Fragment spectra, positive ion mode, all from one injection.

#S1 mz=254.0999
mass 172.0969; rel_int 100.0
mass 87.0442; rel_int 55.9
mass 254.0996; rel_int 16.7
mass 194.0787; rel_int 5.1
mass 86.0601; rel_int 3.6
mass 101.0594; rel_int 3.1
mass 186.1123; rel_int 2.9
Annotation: [M+Na]+ of C10H17NO5; best candidate, uncertain: 2-[acetyl(2-acetyloxyethyl)amino]ethyl acetate, CC(=O)OCCN(CCOC(C)=O)C(C)=O. Likely class: Carboxylic acids and derivatives. RT = 366 s.
Ranked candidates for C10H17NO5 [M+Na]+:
- 2-[acetyl(2-acetyloxyethyl)amino]ethyl acetate, CC(=O)OCCN(CCOC(C)=O)C(C)=O 0.65
- none of these 0.35
Assigned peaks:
- 87.0442 = C4H7O2+
- 172.0969 = C8H14NO3+ loss of C2H3NaO2
- 194.0787 = C8H13NNaO3+ loss of C2H4O2
- 254.0996 = C10H17NNaO5+ (precursor)

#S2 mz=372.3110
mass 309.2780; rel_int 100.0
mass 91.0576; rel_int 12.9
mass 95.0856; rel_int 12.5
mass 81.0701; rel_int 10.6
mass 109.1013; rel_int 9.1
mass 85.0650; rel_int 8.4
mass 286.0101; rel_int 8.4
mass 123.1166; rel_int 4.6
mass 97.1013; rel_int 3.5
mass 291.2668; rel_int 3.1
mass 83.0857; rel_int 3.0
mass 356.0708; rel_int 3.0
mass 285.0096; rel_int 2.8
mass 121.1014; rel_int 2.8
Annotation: C21H42NO4+; most likely C21H38O4 as [M+NH4]+. No structure assigned. RT = 368 s.
Assigned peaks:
- 81.0701 = C6H9+
- 85.0650 = C5H9O+
- 95.0856 = C7H11+
- 109.1013 = C8H13+
- 123.1166 = C9H15+
- 309.2780 = C20H37O2+ loss of CH5NO2

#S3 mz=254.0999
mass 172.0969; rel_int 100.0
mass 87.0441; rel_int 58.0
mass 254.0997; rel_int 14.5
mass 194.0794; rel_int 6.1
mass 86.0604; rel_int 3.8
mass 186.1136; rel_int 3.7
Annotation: [M+Na]+ of C10H17NO5; best candidate, uncertain: 2-[acetyl(2-acetyloxyethyl)amino]ethyl acetate, CC(=O)OCCN(CCOC(C)=O)C(C)=O. Likely class: Carboxylic acids and derivatives. RT = 372 s.
Ranked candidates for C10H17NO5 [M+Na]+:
- 2-[acetyl(2-acetyloxyethyl)amino]ethyl acetate, CC(=O)OCCN(CCOC(C)=O)C(C)=O 0.65
- none of these 0.35
Assigned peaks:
- 87.0441 = C4H7O2+
- 172.0969 = C8H14NO3+ loss of C2H3NaO2
- 194.0794 = C8H13NNaO3+ loss of C2H4O2
- 254.0997 = C10H17NNaO5+ (precursor)

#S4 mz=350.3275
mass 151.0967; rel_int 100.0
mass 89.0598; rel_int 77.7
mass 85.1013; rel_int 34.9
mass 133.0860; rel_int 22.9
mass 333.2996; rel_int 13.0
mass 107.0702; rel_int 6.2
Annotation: [M+NH4]+ of C19H40O4; a weak lead is 2-[2-(2-tridecoxyethoxy)ethoxy]ethanol, CCCCCCCCCCCCCOCCOCCOCCO or something close to it. Likely class: Organooxygen compounds. RT = 375 s.
Ranked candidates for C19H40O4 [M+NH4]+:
- 2-[2-(2-tridecoxyethoxy)ethoxy]ethanol, CCCCCCCCCCCCCOCCOCCOCCO 0.57
- none of these 0.43
Assigned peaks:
- 85.1013 = C6H13+
- 107.0702 = C4H11O3+
- 151.0967 = C6H15O4+
- 333.2996 = C19H41O4+ loss of NH3

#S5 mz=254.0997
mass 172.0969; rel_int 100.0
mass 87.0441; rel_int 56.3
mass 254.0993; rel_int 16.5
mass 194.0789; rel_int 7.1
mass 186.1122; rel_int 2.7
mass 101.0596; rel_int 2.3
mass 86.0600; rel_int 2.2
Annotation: [M+Na]+ of C10H17NO5; best candidate, uncertain: 2-[acetyl(2-acetyloxyethyl)amino]ethyl acetate, CC(=O)OCCN(CCOC(C)=O)C(C)=O. Likely class: Carboxylic acids and derivatives. RT = 378 s.
Ranked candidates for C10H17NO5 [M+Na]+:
- 2-[acetyl(2-acetyloxyethyl)amino]ethyl acetate, CC(=O)OCCN(CCOC(C)=O)C(C)=O 0.65
- none of these 0.35
Assigned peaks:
- 87.0441 = C4H7O2+
- 172.0969 = C8H14NO3+ loss of C2H3NaO2
- 194.0789 = C8H13NNaO3+ loss of C2H4O2
- 254.0993 = C10H17NNaO5+ (precursor)

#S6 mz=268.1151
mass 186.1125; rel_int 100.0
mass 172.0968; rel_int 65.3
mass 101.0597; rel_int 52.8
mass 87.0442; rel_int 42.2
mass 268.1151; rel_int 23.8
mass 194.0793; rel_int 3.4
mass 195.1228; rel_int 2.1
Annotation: Ranked ion formulas (unconfirmed): C11H19NNaO5+ (100% of fragment height). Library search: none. RT = 378 s

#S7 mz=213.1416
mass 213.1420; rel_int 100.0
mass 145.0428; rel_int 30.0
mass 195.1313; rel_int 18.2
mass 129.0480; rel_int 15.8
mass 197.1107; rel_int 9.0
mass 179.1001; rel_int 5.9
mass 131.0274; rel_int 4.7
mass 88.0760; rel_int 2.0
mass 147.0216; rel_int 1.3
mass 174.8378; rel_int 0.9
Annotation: Mass differences fit H2O to 195.1313. No formula scored well. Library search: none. RT = 378 s

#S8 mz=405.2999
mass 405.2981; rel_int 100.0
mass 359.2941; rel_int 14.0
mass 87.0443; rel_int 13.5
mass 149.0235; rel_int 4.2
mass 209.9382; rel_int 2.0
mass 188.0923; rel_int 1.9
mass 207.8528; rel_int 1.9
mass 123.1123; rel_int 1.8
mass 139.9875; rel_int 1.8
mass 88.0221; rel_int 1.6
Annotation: Tentative composition C25H41O4+. RT = 379 s.
Ranked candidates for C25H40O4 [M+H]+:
- CC(=O)OC1CCC2C3CCC4CC(C5(C)OCCO5)CCC4(C)C3CCC12C 0.14
- none of these 0.86
Assigned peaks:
- 87.0443 = C4H7O2+
- 149.0235 = C8H5O3+
- 359.2941 = C24H39O2+ loss of CH2O2
- 405.2981 = C25H41O4+ (precursor)

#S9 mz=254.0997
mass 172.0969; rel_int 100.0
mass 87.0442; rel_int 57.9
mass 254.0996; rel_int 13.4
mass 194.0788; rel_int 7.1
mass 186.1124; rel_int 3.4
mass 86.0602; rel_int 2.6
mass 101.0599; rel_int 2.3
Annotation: [M+Na]+ of C10H17NO5; best candidate, uncertain: 2-[acetyl(2-acetyloxyethyl)amino]ethyl acetate, CC(=O)OCCN(CCOC(C)=O)C(C)=O. Likely class: Carboxylic acids and derivatives. RT = 384 s.
Ranked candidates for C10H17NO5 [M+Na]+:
- 2-[acetyl(2-acetyloxyethyl)amino]ethyl acetate, CC(=O)OCCN(CCOC(C)=O)C(C)=O 0.65
- none of these 0.35
Assigned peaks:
- 87.0442 = C4H7O2+
- 172.0969 = C8H14NO3+ loss of C2H3NaO2
- 194.0788 = C8H13NNaO3+ loss of C2H4O2
- 254.0996 = C10H17NNaO5+ (precursor)

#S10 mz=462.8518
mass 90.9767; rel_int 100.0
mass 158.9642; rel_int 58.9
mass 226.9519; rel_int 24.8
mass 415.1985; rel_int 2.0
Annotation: Reads as salt cluster ion (C4H8O10Cl2Na6K+). RT = 386 s

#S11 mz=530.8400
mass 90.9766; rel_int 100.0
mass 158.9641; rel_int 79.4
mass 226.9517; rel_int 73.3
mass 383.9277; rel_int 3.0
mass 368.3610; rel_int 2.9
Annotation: Reads as salt cluster ion (C5H9O12Cl2Na7K+). RT = 387 s

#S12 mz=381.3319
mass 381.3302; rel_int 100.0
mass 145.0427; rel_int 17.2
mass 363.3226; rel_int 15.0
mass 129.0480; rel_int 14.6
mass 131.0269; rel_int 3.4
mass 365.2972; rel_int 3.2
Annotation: Tentative composition C19H45N2O5+. This ion alone may not settle the call. RT = 388 s

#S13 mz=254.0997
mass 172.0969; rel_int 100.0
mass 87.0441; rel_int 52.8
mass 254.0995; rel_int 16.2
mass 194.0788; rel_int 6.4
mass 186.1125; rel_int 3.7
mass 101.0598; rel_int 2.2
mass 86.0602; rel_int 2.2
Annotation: [M+Na]+ of C10H17NO5; best candidate, uncertain: 2-[acetyl(2-acetyloxyethyl)amino]ethyl acetate, CC(=O)OCCN(CCOC(C)=O)C(C)=O. Likely class: Carboxylic acids and derivatives. RT = 390 s.
Ranked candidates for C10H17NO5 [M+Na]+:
- 2-[acetyl(2-acetyloxyethyl)amino]ethyl acetate, CC(=O)OCCN(CCOC(C)=O)C(C)=O 0.65
- none of these 0.35
Assigned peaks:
- 87.0441 = C4H7O2+
- 172.0969 = C8H14NO3+ loss of C2H3NaO2
- 194.0788 = C8H13NNaO3+ loss of C2H4O2
- 254.0995 = C10H17NNaO5+ (precursor)

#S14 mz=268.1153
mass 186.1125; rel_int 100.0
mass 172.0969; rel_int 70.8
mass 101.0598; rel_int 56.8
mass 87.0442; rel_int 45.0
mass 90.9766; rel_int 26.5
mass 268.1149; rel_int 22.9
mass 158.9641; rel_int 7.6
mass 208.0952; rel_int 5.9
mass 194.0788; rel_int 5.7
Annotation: Ranked ion formulas (unconfirmed): C11H17F3NO3+ (83% of fragment height); C11H19NNaO5+ (83% of fragment height). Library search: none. RT = 390 s

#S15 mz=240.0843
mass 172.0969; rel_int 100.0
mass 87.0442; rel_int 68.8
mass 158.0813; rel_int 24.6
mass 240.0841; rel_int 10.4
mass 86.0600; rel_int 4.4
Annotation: Ranked ion formulas (unconfirmed): C9H15NNaO5+ (96% of fragment height). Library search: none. RT = 390 s

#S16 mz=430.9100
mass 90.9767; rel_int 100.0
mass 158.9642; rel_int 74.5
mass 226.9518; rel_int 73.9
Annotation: Likely inorganic or metal-containing ion. RT = 394 s

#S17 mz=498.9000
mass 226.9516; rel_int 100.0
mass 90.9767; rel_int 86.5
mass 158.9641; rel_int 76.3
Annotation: Reads as salt cluster ion (C7H3O10F6Na6+). RT = 394 s

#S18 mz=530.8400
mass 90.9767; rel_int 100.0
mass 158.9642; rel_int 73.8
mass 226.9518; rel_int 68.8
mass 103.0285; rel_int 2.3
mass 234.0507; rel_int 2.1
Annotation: Reads as salt cluster ion (C5H9O12Cl2Na7K+). RT = 395 s

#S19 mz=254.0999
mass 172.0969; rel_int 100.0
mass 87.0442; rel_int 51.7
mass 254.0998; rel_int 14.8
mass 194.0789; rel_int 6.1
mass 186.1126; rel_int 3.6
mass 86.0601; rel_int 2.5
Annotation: [M+Na]+ of C10H17NO5; best candidate, uncertain: 2-[acetyl(2-acetyloxyethyl)amino]ethyl acetate, CC(=O)OCCN(CCOC(C)=O)C(C)=O. Likely class: Carboxylic acids and derivatives. RT = 396 s.
Ranked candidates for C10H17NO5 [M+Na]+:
- 2-[acetyl(2-acetyloxyethyl)amino]ethyl acetate, CC(=O)OCCN(CCOC(C)=O)C(C)=O 0.65
- none of these 0.35
Assigned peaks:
- 87.0442 = C4H7O2+
- 172.0969 = C8H14NO3+ loss of C2H3NaO2
- 194.0789 = C8H13NNaO3+ loss of C2H4O2
- 254.0998 = C10H17NNaO5+ (precursor)

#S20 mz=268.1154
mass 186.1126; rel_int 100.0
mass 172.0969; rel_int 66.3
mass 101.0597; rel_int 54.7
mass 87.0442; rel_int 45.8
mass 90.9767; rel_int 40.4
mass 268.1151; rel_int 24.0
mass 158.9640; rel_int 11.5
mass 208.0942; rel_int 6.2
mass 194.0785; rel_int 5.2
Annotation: Ranked ion formulas (unconfirmed): C11H19NNaO5+ (80% of fragment height). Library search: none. RT = 396 s

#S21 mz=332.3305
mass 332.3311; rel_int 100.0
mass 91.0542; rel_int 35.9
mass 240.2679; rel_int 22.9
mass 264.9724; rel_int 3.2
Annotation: [M]+ of C23H42N; a weak lead is Benzyl-dimethyl-tetradecylammonium, CCCCCCCCCCCCCC[N+](C)(C)Cc1ccccc1 or something close to it. Likely class: Benzene and substituted derivatives. RT = 397 s.
Ranked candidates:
- Benzyl-dimethyl-tetradecylammonium, CCCCCCCCCCCCCC[N+](C)(C)Cc1ccccc1 as [M]+ 0.60
- Piptamine(antibiotic), CCCCCCCCCCCCCCCN(C)Cc1ccccc1 as [M+H]+ 0.05
- N-benzylhexadecan-1-amine, CCCCCCCCCCCCCCCCNCc1ccccc1 as [M+H]+ 0.03
- none of these 0.32
Assigned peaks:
- 91.0542 = C7H7+
- 240.2679 = C16H34N+ loss of C7H8
- 332.3311 = C23H42N+ (precursor)

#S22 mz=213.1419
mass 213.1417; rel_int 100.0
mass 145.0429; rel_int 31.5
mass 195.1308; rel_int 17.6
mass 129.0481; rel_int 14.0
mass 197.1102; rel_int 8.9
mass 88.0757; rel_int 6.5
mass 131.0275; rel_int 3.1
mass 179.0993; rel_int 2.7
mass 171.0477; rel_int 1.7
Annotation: Mass differences fit H2O to 195.1308. No formula scored well. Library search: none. RT = 399 s

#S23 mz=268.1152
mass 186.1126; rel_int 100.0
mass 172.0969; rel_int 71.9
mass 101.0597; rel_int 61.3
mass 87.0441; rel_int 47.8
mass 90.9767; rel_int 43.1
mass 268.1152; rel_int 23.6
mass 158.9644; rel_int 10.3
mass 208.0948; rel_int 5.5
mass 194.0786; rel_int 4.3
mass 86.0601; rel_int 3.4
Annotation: Ranked ion formulas (unconfirmed): C11H19NNaO5+ (81% of fragment height). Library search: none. RT = 401 s

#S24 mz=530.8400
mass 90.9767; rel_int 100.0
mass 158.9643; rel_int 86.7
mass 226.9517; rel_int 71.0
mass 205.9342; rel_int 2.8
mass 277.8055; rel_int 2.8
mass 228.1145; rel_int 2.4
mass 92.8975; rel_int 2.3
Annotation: Reads as salt cluster ion (C5H9O12Cl2Na7K+). RT = 402 s

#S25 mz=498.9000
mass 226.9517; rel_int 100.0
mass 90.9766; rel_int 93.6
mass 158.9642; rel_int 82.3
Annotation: Reads as salt cluster ion (C7H3O10F6Na6+). RT = 403 s

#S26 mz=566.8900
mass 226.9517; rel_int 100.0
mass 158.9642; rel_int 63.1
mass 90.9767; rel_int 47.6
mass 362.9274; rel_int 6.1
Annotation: Likely inorganic or metal-containing ion. RT = 405 s

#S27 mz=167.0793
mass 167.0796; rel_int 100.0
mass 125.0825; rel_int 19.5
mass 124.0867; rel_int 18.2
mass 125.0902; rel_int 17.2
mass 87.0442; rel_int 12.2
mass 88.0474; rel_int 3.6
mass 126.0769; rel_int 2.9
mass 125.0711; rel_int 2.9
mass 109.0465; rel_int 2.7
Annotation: No formula scored well. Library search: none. RT = 406 s

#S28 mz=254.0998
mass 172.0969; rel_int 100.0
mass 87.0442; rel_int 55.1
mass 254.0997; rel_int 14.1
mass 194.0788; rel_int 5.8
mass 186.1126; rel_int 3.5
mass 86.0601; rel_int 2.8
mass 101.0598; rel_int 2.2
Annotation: [M+Na]+ of C10H17NO5; best candidate, uncertain: 2-[acetyl(2-acetyloxyethyl)amino]ethyl acetate, CC(=O)OCCN(CCOC(C)=O)C(C)=O. Likely class: Carboxylic acids and derivatives. RT = 407 s.
Ranked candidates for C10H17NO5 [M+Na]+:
- 2-[acetyl(2-acetyloxyethyl)amino]ethyl acetate, CC(=O)OCCN(CCOC(C)=O)C(C)=O 0.65
- none of these 0.35
Assigned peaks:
- 87.0442 = C4H7O2+
- 172.0969 = C8H14NO3+ loss of C2H3NaO2
- 194.0788 = C8H13NNaO3+ loss of C2H4O2
- 254.0997 = C10H17NNaO5+ (precursor)

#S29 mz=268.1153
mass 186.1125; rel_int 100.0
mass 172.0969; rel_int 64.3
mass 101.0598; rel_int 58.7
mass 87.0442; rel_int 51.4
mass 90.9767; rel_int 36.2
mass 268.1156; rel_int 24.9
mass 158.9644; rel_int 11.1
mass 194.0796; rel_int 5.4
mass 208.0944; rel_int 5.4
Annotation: Ranked ion formulas (unconfirmed): C11H17F3NO3+ (81% of fragment height); C11H19NNaO5+ (81% of fragment height). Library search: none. RT = 407 s

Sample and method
Mass spectrometer: Q Exactive
Run type: blank
Study: Coral reef DOM - REACTOME Hawaii 2017
Accession: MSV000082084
